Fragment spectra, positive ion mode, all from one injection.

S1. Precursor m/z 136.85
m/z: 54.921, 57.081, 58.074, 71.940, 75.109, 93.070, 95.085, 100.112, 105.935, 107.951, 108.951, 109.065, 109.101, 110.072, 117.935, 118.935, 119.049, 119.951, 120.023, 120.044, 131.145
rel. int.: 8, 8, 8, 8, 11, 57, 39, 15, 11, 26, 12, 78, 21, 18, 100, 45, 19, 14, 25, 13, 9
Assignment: Unknown. Eluted at 9.8 min.

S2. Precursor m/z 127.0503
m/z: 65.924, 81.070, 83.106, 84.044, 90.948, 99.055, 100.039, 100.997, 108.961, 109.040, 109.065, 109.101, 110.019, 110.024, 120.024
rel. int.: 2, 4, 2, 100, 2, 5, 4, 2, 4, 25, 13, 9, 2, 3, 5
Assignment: By mass alone: 109.040 C5H5N2O+, 84.044 C4H6NO+. Possible markers: 84.044 (glutamate or glutamine fragment). Eluted at 9.9 min.

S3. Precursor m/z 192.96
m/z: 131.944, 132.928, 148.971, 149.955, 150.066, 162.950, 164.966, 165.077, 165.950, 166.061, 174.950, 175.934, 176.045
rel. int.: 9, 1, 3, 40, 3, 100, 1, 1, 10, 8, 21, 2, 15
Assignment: Not annotated. Eluted at 10.0 min.

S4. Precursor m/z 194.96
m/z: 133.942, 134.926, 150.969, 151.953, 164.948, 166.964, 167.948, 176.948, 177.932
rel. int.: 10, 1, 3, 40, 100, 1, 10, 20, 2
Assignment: Reads as inorganic or metal-containing ion. (p = 0.80). Eluted at 10.0 min.

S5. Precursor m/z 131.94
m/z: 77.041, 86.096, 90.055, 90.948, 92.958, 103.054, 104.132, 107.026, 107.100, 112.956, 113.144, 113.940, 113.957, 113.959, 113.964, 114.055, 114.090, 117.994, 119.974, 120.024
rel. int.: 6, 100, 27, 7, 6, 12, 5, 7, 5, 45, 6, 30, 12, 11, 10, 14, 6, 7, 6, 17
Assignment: No confident match or formula. Eluted at 10.0 min.

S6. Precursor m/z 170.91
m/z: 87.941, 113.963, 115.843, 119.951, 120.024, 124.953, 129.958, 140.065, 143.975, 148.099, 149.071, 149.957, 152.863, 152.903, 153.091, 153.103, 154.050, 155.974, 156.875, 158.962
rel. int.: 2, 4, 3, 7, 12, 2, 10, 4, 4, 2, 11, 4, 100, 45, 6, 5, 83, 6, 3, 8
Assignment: Reads as inorganic or metal-containing ion. A better scan would help confirm this. (p = 0.78). Eluted at 10.1 min.

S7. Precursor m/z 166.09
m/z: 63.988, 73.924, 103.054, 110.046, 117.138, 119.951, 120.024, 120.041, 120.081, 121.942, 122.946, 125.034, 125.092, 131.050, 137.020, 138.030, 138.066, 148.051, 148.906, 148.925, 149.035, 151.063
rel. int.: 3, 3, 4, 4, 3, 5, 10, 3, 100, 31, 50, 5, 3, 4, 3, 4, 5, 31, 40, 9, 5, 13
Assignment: Unknown. Eluted at 10.1 min.

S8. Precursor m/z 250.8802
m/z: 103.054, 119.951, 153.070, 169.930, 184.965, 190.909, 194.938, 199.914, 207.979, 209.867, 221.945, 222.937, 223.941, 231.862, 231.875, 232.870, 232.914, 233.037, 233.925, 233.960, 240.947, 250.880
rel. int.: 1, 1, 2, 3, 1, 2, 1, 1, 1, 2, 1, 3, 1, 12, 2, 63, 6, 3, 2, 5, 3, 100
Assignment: Reads as inorganic or metal-containing ion. (p = 0.80). Eluted at 10.2 min.

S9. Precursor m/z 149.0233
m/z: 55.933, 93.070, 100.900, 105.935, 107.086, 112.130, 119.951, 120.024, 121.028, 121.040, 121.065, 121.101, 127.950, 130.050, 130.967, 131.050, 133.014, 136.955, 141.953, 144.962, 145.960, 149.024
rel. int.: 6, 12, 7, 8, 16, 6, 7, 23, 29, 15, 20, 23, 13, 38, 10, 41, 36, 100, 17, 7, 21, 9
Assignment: Unassigned. Eluted at 10.3 min.

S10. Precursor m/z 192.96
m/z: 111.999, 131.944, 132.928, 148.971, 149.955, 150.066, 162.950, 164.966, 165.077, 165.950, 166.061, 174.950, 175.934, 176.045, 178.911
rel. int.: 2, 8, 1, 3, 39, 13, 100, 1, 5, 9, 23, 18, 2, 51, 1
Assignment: Not annotated. Eluted at 10.6 min.

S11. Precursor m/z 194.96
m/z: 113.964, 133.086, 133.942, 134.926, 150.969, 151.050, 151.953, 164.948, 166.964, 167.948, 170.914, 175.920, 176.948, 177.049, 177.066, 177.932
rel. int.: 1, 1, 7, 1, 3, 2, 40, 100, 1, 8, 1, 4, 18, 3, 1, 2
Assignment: Reads as inorganic or metal-containing ion. (p = 0.80). Eluted at 10.6 min.

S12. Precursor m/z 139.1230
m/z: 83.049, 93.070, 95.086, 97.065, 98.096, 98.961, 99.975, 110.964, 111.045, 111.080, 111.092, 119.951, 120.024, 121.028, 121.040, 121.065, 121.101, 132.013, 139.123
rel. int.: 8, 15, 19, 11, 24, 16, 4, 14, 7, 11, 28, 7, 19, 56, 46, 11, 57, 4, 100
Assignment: By mass alone: 111.092 C6H11N2+, 98.096 C6H12N+, 95.086 C7H11+, 93.070 C7H9+. Eluted at 10.6 min.

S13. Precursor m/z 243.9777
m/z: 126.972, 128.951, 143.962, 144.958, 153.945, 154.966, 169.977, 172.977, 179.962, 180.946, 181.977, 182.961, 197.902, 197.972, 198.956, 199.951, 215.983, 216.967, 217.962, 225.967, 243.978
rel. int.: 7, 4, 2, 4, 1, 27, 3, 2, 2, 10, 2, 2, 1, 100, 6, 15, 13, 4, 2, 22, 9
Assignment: Reads as inorganic or metal-containing ion. (p = 0.80). Eluted at 10.6 min.

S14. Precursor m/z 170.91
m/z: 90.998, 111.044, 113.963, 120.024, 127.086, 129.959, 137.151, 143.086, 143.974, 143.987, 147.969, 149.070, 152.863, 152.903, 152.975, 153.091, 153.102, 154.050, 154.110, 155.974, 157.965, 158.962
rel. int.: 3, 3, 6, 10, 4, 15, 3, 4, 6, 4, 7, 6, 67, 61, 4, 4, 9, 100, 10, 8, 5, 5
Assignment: Reads as inorganic or metal-containing ion. (p = 0.80). Eluted at 10.7 min.

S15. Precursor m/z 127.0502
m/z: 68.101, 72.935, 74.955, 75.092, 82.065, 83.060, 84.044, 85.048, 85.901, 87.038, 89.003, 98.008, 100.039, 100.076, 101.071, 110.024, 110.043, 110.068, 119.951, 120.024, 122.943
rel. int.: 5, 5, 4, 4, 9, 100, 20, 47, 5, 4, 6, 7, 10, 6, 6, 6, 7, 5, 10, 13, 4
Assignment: By mass alone: 110.024 C5H4NO2+, 100.039 C4H6NO2+, 84.044 C4H6NO+, 83.060 C4H7N2+. Possible markers: 84.044 (glutamate or glutamine fragment). Eluted at 10.9 min.

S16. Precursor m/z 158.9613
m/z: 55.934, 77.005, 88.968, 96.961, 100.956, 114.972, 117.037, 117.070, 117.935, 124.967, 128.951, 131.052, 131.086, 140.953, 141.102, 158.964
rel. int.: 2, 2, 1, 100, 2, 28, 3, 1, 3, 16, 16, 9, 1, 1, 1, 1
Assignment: Reads as inorganic or metal-containing ion. (p = 0.80). Eluted at 10.9 min.

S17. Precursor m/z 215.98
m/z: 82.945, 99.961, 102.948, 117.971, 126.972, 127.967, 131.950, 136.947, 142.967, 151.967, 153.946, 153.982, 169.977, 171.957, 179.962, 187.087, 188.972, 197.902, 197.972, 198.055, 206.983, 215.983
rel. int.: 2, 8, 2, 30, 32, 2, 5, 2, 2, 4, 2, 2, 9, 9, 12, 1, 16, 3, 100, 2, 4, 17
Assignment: Reads as inorganic or metal-containing ion. (p = 0.80). Eluted at 10.9 min.

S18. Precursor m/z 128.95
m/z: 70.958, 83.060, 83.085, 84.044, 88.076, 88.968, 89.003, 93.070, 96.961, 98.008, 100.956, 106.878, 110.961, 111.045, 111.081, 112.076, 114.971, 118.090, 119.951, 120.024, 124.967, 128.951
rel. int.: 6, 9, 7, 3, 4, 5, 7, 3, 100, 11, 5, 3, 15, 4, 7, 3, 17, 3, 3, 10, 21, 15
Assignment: Reads as inorganic or metal-containing ion. (p = 0.80). Eluted at 11.0 min.

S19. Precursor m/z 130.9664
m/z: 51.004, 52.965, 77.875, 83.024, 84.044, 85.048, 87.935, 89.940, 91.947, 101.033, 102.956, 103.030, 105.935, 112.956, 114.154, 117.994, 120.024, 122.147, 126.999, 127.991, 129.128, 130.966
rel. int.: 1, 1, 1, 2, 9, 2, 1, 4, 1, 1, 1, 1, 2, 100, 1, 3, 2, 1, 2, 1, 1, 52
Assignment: Not annotated. Eluted at 11.0 min.

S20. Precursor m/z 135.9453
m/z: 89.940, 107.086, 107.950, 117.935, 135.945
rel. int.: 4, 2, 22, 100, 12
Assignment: Reads as inorganic or metal-containing ion. (p = 0.80). Eluted at 11.4 min.

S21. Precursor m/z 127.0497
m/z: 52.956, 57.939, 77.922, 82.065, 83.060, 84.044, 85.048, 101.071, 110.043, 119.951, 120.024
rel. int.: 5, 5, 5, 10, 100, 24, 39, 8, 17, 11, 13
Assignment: By mass alone: 84.044 C4H6NO+, 83.060 C4H7N2+. Possible markers: 84.044 (glutamate or glutamine fragment). Eluted at 11.4 min.

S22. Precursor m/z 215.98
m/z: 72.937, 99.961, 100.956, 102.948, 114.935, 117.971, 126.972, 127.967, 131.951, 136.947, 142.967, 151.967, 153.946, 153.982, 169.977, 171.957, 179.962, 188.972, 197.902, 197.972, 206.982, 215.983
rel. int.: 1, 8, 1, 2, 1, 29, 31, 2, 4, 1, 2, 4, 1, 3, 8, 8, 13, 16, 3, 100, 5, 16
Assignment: Reads as inorganic or metal-containing ion. (p = 0.80). Eluted at 11.5 min.

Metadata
Source given for the study: environmental samples
Acquired on: LTQ Orbitrap Velos Pro
Health: hydraulic fracturing impacted
Setting: Alex Branch stream
Microcosm type: abiotic
Time: day 14
Material: stream water
Treatment: DBNPA biocide
Title: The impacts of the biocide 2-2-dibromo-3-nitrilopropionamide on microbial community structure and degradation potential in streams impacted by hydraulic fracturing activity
